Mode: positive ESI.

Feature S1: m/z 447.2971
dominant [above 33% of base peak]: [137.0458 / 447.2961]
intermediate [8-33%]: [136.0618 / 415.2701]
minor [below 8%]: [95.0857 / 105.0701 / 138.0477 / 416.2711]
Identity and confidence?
Tentative composition C27H40N2NaO2+. This ion alone may not settle the call. tR 12.0 min.

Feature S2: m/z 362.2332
dominant [above 33% of base peak]: [105.0700 [C8H9+] / 134.0602 [C8H8NO+]]
intermediate [8-33%]: [106.0712 / 135.0635 / 162.0551 [C9H8NO2+]]
minor [below 8%]: [79.0545 / 95.0858 / 103.0543 / 107.0491 [C7H7O+] / 136.0756 [C8H10NO+] / 180.0658 [C9H10NO3+] / 183.1755 / 257.2016 / 344.2222 [C21H30NO3+]]
What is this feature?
[M+H]+ of C21H31NO4; a weak lead is CCCCCCCCCCCC(=O)NC(=Cc1ccc(O)cc1)C(=O)O or something close to it. Class: Carboxylic acids and derivatives. tR 12.1 min.
Possible structures for C21H31NO4 [M+H]+ (probability): CCCCCCCCCCCC(=O)NC(=Cc1ccc(O)cc1)C(=O)O: 0.69; not listed: 0.31

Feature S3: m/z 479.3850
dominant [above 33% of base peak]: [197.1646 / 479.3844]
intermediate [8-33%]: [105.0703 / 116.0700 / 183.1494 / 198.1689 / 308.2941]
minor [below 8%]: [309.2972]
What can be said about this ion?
Small ions: 116.0700 C5H10NO2+, 105.0703 C8H9+. Tentative formulas, best first: C28H51N2O4+, score 0.43. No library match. tR 12.1 min.

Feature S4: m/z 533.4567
dominant [above 33% of base peak]: [533.4558 [C34H61O4+ (precursor)]]
intermediate [8-33%]: [81.0699 [C6H9+] / 95.0855 [C7H11+] / 105.0700 [C8H9+] / 109.1013 [C8H13+] / 182.0493]
minor [below 8%]: [83.0854 [C6H11+] / 93.0706 [C7H9+] / 97.1018 [C7H13+] / 107.0860 [C8H11+] / 121.1022 / 123.1165 [C9H15+] / 135.1171 [C10H15+] / 137.1324 [C10H17+]]
What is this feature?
Tentative composition C34H61O4+. tR 12.3 min.

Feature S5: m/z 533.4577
dominant [above 33% of base peak]: [533.4541 [C34H61O4+ (precursor)]]
intermediate [8-33%]: [81.0699 [C6H9+] / 95.0857 [C7H11+] / 109.1008 [C8H13+]]
minor [below 8%]: [67.0542 [C5H7+] / 97.1010 [C7H13+] / 105.0701 [C8H9+] / 107.0854 [C8H11+] / 123.1164 [C9H15+] / 137.1333 [C10H17+] / 182.0494]
Which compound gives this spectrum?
Tentative composition C34H61O4+. tR 12.3 min.

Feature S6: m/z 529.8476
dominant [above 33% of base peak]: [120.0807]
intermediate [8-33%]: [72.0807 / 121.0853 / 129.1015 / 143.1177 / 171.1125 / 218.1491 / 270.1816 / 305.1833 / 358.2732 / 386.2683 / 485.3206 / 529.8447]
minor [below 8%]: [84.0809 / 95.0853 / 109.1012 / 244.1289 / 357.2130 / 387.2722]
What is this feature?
Small ions: 171.1125 C8H15N2O2+, 143.1177 C7H15N2O+, 120.0807 C8H10N+, 109.1012 C8H13+, 95.0853 C7H11+, 84.0809 C5H10N+, 72.0807 C4H10N+. Possible markers: 120.0807 (phenylalanine immonium). Formula: undetermined. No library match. tR 12.4 min.

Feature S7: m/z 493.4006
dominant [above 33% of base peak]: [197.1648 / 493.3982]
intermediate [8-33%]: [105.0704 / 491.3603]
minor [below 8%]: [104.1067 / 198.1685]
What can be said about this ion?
Small ions: 105.0704 C8H9+. Tentative formulas, best first: C29H53N2O4+, score 0.14. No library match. tR 12.4 min.

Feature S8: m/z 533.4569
dominant [above 33% of base peak]: [533.4560 [C34H61O4+ (precursor)]]
intermediate [8-33%]: [81.0700 [C6H9+] / 95.0856 [C7H11+] / 109.1013 [C8H13+]]
minor [below 8%]: [67.0544 [C5H7+] / 83.0858 [C6H11+] / 93.0700 [C7H9+] / 97.1012 [C7H13+] / 105.0698 [C8H9+] / 107.0859 [C8H11+] / 119.0851 [C9H11+] / 121.1016 [C9H13+] / 123.1164 [C9H15+] / 133.1014 [C10H13+] / 135.1171 [C10H15+] / 137.1317 [C10H17+] / 145.1012 [C11H13+] / 149.1326 [C11H17+] / 151.1482 [C11H19+] / 159.1180 / 279.2310 [C18H31O2+] / 293.2474 [C19H33O2+]]
Annotation?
Tentative composition C34H61O4+. tR 12.6 min.

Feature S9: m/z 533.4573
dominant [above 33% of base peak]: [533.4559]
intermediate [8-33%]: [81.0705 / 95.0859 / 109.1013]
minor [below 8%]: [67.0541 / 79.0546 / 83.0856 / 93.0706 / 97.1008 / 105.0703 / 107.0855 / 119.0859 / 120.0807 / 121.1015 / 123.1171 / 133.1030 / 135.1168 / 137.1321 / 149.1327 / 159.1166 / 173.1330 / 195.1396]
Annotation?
Small ions: 173.1330 C13H17+, 159.1166 C12H15+, 149.1327 C11H17+, 137.1321 C10H17+, 135.1168 C10H15+, 123.1171 C9H15+, 121.1015 C9H13+, 120.0807 C8H10N+, 119.0859 C9H11+, 109.1013 C8H13+, 107.0855 C8H11+, 105.0703 C8H9+, 97.1008 C7H13+, 95.0859 C7H11+, 83.0856 C6H11+, 81.0705 C6H9+, 79.0546 C6H7+, 67.0541 C5H7+. Tentative formulas, best first: C34H61O4+, score 0.49. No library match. tR 12.8 min.

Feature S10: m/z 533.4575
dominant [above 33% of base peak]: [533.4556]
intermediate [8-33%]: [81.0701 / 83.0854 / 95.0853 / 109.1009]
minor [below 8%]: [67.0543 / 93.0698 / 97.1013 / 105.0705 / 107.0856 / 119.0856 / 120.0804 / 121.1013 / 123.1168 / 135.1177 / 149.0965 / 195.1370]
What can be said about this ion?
Small ions: 149.0965 C10H13O+, 123.1168 C9H15+, 121.1013 C9H13+, 120.0804 C8H10N+, 119.0856 C9H11+, 109.1009 C8H13+, 107.0856 C8H11+, 97.1013 C7H13+, 95.0853 C7H11+, 93.0698 C7H9+, 83.0854 C6H11+, 81.0701 C6H9+, 67.0543 C5H7+. Possible markers: 120.0804 (phenylalanine immonium). Tentative formulas, best first: C34H61O4+, score 0.31. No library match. tR 12.8 min.

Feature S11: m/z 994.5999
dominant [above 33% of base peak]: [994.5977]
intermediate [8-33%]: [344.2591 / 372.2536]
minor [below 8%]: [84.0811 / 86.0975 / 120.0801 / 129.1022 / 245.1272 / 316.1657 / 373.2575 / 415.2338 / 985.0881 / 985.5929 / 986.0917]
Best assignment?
Small ions: 129.1022 C6H13N2O+, 120.0801 C8H10N+, 84.0811 C5H10N+. Possible markers: 120.0801 (phenylalanine immonium), 84.0811 (lysine or pipecolate immonium). Formula: undetermined. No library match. tR 12.8 min.

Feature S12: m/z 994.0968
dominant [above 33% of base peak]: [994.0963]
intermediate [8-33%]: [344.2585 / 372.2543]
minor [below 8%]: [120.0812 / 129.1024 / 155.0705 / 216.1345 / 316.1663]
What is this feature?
Small ions: 155.0705 C8H11O3+, 129.1024 C6H13N2O+, 120.0812 C8H10N+. Possible markers: 120.0812 (phenylalanine immonium). Formula: undetermined. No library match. tR 12.9 min.

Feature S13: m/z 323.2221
dominant [above 33% of base peak]: [221.1534 [C14H21O2+]]
intermediate [8-33%]: [137.0600 [C8H9O2+] / 220.1698 / 222.1572 / 321.2406]
minor [below 8%]: [94.0658 / 95.0488 [C6H7O+] / 105.0697 / 179.1065 / 252.1130 / 304.2256 / 323.2189 [C19H31O4+ (precursor)]]
Best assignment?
Tentative composition C19H31O4+. tR 12.9 min.

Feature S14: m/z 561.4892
dominant [above 33% of base peak]: [561.4883 [C36H65O4+ (precursor)]]
intermediate [8-33%]: [81.0704 [C6H9+] / 95.0860 [C7H11+] / 109.1015 [C8H13+] / 123.1170 [C9H15+] / 293.2087]
minor [below 8%]: [69.0702 [C5H9+] / 79.0545 [C6H7+] / 83.0855 [C6H11+] / 93.0700 [C7H9+] / 97.1007 [C7H13+] / 105.0696 [C8H9+] / 107.0856 [C8H11+] / 121.1025 / 135.1165 [C10H15+] / 137.1325 [C10H17+] / 149.1318 [C11H17+] / 151.1490 [C11H19+] / 307.2635 [C20H35O2+] / 408.2917]
What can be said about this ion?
Composition C36H65O4+; not identified further. A better scan would help confirm this. tR 13.0 min.

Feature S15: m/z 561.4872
dominant [above 33% of base peak]: [561.4874 [C36H65O4+ (precursor)]]
intermediate [8-33%]: [81.0704 [C6H9+] / 95.0859 [C7H11+] / 109.1014 [C8H13+] / 123.1171 [C9H15+] / 293.2090]
minor [below 8%]: [83.0864 [C6H11+] / 97.1009 [C7H13+] / 105.0701 [C8H9+] / 107.0865 / 121.1009 [C9H13+] / 133.1012 [C10H13+] / 135.1168 [C10H15+] / 137.1333 [C10H17+] / 307.2636 [C20H35O2+]]
Which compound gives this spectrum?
Composition C36H65O4+; not identified further. A better scan would help confirm this. tR 13.0 min.

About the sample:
Organism or sample type: Pseudoalteromonas
MS platform: impact II
Run details: extract: fresh (wet) material; material: bacterial culture from coral isolate
Tags: microbeMAAST, Burkholderia, Virbrio
